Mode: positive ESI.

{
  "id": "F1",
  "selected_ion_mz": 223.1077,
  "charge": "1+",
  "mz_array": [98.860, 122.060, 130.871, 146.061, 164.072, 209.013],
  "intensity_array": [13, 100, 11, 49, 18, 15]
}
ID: C11H15N2O3+; most likely C11H14N2O3 as [M+H]+. No structure assigned. Retention 291 s.

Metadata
Mass spectrometer: Thermo Fusion
Material: metabolite standards
Run type: standard
Title: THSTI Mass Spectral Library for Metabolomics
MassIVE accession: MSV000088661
